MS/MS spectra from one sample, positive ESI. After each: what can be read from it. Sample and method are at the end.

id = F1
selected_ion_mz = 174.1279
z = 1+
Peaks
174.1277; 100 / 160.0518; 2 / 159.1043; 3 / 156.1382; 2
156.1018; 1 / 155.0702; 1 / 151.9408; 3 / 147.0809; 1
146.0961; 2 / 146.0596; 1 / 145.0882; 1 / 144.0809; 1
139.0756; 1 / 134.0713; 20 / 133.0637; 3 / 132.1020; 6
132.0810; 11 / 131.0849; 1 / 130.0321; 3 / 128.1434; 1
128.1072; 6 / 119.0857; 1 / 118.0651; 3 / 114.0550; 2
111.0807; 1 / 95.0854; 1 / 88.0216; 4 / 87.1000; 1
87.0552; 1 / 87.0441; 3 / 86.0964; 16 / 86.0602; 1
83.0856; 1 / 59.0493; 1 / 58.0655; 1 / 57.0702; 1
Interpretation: Tentative composition C12H16N+. Eluted at 9.3 min.

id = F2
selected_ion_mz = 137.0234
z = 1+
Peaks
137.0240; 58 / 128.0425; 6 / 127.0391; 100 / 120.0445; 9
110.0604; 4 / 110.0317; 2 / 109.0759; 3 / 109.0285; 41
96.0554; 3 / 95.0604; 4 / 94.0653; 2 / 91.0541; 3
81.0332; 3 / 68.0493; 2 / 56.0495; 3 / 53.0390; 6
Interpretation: Tentative composition C7H5O3+. Eluted at 9.4 min.

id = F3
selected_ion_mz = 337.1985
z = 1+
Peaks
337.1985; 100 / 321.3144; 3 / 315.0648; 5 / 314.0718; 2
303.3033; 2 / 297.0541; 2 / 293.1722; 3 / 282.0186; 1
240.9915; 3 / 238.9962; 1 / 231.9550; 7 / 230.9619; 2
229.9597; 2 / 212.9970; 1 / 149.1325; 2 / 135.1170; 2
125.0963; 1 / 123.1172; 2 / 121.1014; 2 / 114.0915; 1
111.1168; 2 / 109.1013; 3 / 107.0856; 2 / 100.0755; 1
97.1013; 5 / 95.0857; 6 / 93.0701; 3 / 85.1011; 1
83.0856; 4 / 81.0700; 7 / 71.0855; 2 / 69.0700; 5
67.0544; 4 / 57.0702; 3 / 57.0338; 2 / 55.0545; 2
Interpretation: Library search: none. No formula scored well. Small ions: 149.1325 C11H17+, 135.1170 C10H15+, 125.0963 C8H13O+, 123.1172 C9H15+, 121.1014 C9H13+, 114.0915 C6H12NO+, 111.1168 C8H15+, 109.1013 C8H13+, 107.0856 C8H11+, 100.0755 C5H10NO+, 97.1013 C7H13+, 95.0857 C7H11+, 93.0701 C7H9+, 85.1011 C6H13+, 83.0856 C6H11+, 81.0700 C6H9+, 71.0855 C5H11+, 69.0700 C5H9+, 67.0544 C5H7+, 57.0702 C4H9+, 57.0338 C3H5O+, 55.0545 C4H7+. Eluted at 9.5 min.

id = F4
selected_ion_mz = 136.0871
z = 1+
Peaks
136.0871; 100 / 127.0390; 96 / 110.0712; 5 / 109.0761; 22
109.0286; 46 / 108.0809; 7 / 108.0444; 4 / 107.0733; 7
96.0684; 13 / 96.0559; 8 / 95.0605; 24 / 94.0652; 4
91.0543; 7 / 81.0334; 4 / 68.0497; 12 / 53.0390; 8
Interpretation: Tentative composition C7H10N3+. This spectrum alone may not be enough to confirm it. Eluted at 9.7 min.

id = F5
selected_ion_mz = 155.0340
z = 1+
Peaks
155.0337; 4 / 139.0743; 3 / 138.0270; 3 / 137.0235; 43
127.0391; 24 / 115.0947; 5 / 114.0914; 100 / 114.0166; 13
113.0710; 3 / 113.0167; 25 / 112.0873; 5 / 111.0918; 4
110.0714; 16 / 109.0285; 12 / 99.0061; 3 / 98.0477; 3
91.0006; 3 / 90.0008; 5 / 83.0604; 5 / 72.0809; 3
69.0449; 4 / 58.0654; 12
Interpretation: Tentative composition C7H7O4+. May be an in-source fragment. Much of the strong signal is not assigned to this ion. Eluted at 9.9 min.

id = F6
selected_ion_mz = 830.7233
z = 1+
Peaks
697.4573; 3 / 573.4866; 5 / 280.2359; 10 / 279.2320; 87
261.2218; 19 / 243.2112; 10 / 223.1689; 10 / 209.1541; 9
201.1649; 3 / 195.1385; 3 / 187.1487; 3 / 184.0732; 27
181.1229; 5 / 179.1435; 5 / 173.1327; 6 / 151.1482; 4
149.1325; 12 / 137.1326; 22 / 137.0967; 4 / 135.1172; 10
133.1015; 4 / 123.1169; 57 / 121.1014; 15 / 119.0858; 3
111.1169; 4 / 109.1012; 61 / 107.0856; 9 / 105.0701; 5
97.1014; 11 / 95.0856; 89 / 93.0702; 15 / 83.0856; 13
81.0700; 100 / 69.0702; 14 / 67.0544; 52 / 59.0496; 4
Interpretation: Tentative composition C52H96NO6+. Eluted at 10.0 min.
Peak formulas, by exact mass: m/z 59.0496 C3H7O+; m/z 67.0544 C5H7+; m/z 69.0702 C5H9+; m/z 81.0700 C6H9+; m/z 83.0856 C6H11+; m/z 93.0702 C7H9+; m/z 95.0856 C7H11+; m/z 97.1014 C7H13+; m/z 105.0701 C8H9+; m/z 107.0856 C8H11+; m/z 109.1012 C8H13+; m/z 111.1169 C8H15+; m/z 121.1014 C9H13+; m/z 123.1169 C9H15+; m/z 135.1172 C10H15+; m/z 137.0967 C9H13O+; m/z 137.1326 C10H17+; m/z 149.1325 C11H17+; m/z 173.1327 C13H17+; m/z 179.1435 C12H19O+; m/z 181.1229 C11H17O2+; m/z 184.0732 C9H12O4+•; m/z 209.1541 C13H21O2+; m/z 223.1689 C14H23O2+; m/z 243.2112 C18H27+; m/z 261.2218 C18H29O+; m/z 279.2320 C18H31O2+; m/z 573.4866 C37H65O4+

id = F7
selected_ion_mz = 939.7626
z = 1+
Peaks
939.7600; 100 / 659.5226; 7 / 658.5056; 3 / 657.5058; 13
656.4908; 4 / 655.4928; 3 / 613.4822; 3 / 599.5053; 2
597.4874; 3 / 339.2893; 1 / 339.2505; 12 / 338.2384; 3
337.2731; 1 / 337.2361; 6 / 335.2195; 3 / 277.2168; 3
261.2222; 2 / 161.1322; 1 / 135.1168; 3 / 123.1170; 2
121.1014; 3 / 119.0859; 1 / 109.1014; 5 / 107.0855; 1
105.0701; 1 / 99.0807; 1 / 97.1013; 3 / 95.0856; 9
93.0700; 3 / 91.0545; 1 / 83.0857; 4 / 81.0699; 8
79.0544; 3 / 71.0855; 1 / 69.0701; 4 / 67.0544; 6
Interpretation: Tentative composition C57H104NaO8+. Eluted at 10.3 min.
Peak formulas, by exact mass: m/z 67.0544 C5H7+; m/z 69.0701 C5H9+; m/z 71.0855 C5H11+; m/z 79.0544 C6H7+; m/z 81.0699 C6H9+; m/z 83.0857 C6H11+; m/z 91.0545 C7H7+; m/z 93.0700 C7H9+; m/z 95.0856 C7H11+; m/z 97.1013 C7H13+; m/z 99.0807 C6H11O+; m/z 105.0701 C8H9+; m/z 107.0855 C8H11+; m/z 109.1014 C8H13+; m/z 119.0859 C9H11+; m/z 121.1014 C9H13+; m/z 123.1170 C9H15+; m/z 135.1168 C10H15+; m/z 161.1322 C12H17+; m/z 261.2222 C18H29O+; m/z 277.2168 C18H29O2+; m/z 335.2195 C18H32NaO4+; m/z 337.2361 C18H34NaO4+; m/z 337.2731 C21H37O3+; m/z 339.2505 C18H36NaO4+; m/z 339.2893 C21H39O3+; m/z 599.5053 C39H67O4+; m/z 655.4928 C39H68NaO6+; m/z 657.5058 C39H70NaO6+; m/z 939.7600 C57H104NaO8+ (precursor)

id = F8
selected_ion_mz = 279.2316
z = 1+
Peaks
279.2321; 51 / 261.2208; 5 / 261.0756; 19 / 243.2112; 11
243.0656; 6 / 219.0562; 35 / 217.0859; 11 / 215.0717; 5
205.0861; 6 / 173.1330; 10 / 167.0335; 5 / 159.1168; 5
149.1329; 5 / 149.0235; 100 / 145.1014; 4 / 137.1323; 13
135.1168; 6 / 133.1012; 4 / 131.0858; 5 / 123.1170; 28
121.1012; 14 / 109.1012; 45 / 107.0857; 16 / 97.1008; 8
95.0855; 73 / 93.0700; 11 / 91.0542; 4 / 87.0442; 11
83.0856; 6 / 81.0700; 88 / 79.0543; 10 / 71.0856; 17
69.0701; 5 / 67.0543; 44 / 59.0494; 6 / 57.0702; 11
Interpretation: Composition C18H31O2+; not identified further. Eluted at 10.4 min.
Peak formulas, by exact mass: m/z 57.0702 C4H9+; m/z 59.0494 C3H7O+; m/z 67.0543 C5H7+; m/z 69.0701 C5H9+; m/z 71.0856 C5H11+; m/z 79.0543 C6H7+; m/z 81.0700 C6H9+; m/z 83.0856 C6H11+; m/z 87.0442 C4H7O2+; m/z 91.0542 C7H7+; m/z 93.0700 C7H9+; m/z 95.0855 C7H11+; m/z 97.1008 C7H13+; m/z 107.0857 C8H11+; m/z 109.1012 C8H13+; m/z 121.1012 C9H13+; m/z 123.1170 C9H15+; m/z 131.0858 C10H11+; m/z 133.1012 C10H13+; m/z 135.1168 C10H15+; m/z 137.1323 C10H17+; m/z 145.1014 C11H13+; m/z 149.1329 C11H17+; m/z 243.2112 C18H27+; m/z 261.2208 C18H29O+; m/z 279.2321 C18H31O2+ (precursor)

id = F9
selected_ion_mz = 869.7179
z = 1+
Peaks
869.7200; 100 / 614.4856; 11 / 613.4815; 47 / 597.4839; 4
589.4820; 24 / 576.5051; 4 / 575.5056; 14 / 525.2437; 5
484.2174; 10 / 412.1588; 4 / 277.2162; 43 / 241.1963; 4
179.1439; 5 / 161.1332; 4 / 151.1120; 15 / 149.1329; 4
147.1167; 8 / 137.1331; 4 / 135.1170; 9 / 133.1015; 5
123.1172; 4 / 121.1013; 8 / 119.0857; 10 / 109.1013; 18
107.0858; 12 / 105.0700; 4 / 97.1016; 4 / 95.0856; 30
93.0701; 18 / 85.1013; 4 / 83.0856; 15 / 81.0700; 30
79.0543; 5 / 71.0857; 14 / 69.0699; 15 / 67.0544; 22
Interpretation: Tentative composition C53H98NaO7+. Eluted at 10.6 min.
Peak formulas, by exact mass: m/z 67.0544 C5H7+; m/z 69.0699 C5H9+; m/z 71.0857 C5H11+; m/z 79.0543 C6H7+; m/z 81.0700 C6H9+; m/z 83.0856 C6H11+; m/z 85.1013 C6H13+; m/z 93.0701 C7H9+; m/z 95.0856 C7H11+; m/z 97.1016 C7H13+; m/z 105.0700 C8H9+; m/z 107.0858 C8H11+; m/z 109.1013 C8H13+; m/z 119.0857 C9H11+; m/z 121.1013 C9H13+; m/z 123.1172 C9H15+; m/z 133.1015 C10H13+; m/z 135.1170 C10H15+; m/z 137.1331 C10H17+; m/z 147.1167 C11H15+; m/z 149.1329 C11H17+; m/z 151.1120 C10H15O+; m/z 161.1332 C12H17+; m/z 179.1439 C12H19O+; m/z 277.2162 C18H29O2+; m/z 575.5056 C37H67O4+; m/z 597.4839 C37H66NaO4+; m/z 613.4815 C37H66NaO5+; m/z 869.7200 C53H98NaO7+ (precursor)

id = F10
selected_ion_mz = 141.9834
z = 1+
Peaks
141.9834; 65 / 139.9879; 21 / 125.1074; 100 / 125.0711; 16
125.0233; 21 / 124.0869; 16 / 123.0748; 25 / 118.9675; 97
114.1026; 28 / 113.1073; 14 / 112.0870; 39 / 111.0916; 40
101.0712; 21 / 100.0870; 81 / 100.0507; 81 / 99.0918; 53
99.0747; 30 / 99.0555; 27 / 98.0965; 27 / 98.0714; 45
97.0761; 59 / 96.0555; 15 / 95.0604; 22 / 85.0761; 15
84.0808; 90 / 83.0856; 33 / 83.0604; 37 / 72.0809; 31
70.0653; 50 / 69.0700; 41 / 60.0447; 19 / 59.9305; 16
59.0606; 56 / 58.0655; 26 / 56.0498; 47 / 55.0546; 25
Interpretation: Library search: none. No formula scored well. Eluted at 10.6 min.

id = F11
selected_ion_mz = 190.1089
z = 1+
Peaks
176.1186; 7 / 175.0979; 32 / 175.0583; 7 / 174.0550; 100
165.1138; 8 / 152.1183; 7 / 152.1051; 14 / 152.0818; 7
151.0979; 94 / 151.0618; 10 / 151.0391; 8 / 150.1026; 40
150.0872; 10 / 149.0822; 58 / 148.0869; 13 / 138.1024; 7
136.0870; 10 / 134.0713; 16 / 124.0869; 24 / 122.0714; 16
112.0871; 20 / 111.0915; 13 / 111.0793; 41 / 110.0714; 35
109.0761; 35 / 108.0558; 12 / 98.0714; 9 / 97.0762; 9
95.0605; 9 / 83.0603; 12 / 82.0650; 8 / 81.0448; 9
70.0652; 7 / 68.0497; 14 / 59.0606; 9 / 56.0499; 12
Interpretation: Tentative composition C9H12N5+. Eluted at 10.6 min.
Peak formulas, by exact mass: m/z 56.0499 C3H6N+; m/z 59.0606 C2H7N2+; m/z 68.0497 C4H6N+; m/z 70.0652 C4H8N+; m/z 81.0448 C4H5N2+; m/z 82.0650 C5H8N+; m/z 83.0603 C4H7N2+; m/z 95.0605 C5H7N2+; m/z 97.0762 C5H9N2+; m/z 98.0714 C4H8N3+; m/z 108.0558 C5H6N3+; m/z 109.0761 C6H9N2+; m/z 110.0714 C5H8N3+; m/z 112.0871 C5H10N3+; m/z 122.0714 C6H8N3+; m/z 124.0869 C6H10N3+; m/z 134.0713 C7H8N3+; m/z 136.0870 C7H10N3+; m/z 148.0869 C8H10N3+; m/z 149.0822 C7H9N4+; m/z 150.1026 C8H12N3+; m/z 151.0979 C7H11N4+

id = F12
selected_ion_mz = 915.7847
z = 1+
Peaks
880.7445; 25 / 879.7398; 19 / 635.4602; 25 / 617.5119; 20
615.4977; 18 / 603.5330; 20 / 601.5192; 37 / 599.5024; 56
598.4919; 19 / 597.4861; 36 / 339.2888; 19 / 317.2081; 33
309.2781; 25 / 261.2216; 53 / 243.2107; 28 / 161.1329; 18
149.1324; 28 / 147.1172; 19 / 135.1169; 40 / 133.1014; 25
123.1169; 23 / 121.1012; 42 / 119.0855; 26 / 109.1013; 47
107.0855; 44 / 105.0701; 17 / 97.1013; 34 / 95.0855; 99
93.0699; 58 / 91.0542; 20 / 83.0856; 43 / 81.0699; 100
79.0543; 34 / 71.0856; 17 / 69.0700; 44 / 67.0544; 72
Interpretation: Tentative composition C57H104NO7+. Eluted at 10.7 min.

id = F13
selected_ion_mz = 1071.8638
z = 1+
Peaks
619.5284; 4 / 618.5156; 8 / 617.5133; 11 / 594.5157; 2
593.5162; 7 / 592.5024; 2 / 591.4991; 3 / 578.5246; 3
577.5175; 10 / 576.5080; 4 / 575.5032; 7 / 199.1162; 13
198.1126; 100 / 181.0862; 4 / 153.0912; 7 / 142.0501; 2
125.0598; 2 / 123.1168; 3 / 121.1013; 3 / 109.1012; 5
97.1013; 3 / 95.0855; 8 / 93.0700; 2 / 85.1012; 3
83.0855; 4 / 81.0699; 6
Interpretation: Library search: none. No formula scored well. Small ions: 153.0912 C9H13O2+, 95.0855 C7H11+, 81.0699 C6H9+. Eluted at 11.8 min.

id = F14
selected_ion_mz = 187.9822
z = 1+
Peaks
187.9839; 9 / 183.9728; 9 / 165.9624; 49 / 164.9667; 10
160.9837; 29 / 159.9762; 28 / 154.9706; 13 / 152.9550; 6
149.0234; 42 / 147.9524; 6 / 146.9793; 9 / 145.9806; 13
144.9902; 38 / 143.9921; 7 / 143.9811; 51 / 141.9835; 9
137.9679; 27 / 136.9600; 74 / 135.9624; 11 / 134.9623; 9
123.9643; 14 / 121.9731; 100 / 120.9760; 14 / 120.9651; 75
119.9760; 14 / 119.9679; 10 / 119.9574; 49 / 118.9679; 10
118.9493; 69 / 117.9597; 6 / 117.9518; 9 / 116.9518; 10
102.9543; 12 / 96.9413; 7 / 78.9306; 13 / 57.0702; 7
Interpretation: Likely inorganic or metal-containing ion. Eluted at 12.1 min.

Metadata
Organism or sample type: Alternaria
Mass spectrometer: Q Exactive
Study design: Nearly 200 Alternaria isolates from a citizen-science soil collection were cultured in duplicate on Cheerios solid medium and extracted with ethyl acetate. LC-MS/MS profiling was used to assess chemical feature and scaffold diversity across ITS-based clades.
Time: 3 weeks
Material: fungal culture extract
Extract: ethyl acetate
Method: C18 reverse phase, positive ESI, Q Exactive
Dataset: Chemical and Genetic Fungal Diversity
Keywords: LCMS, ALTERNARIA
